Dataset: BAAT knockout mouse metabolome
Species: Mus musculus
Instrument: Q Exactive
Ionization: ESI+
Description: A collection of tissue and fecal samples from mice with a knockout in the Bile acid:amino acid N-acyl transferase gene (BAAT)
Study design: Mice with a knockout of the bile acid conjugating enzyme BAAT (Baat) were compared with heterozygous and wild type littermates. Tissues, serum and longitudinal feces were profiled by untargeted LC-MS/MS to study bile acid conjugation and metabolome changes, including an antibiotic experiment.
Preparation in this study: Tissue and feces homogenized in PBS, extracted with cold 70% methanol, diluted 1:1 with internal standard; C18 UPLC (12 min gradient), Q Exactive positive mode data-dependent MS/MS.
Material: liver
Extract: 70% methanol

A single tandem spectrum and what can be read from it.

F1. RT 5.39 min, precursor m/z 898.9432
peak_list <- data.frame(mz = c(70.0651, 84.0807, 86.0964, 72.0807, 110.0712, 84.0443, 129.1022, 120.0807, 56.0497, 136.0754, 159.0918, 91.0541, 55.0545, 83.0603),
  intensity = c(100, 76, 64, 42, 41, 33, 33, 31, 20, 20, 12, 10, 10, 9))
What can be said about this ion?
By mass alone: 159.0918 C10H11N2+, 110.0712 C5H8N3+, 91.0541 C7H7+, 86.0964 C5H12N+, 84.0807 C5H10N+, 84.0443 C4H6NO+, 83.0603 C4H7N2+, 72.0807 C4H10N+, 70.0651 C4H8N+, 56.0497 C3H6N+, 55.0545 C4H7+. Often a marker: 110.0712 (histidine immonium), 86.0964 (leucine or isoleucine immonium), 84.0807 (lysine or pipecolate immonium); isomers are possible.
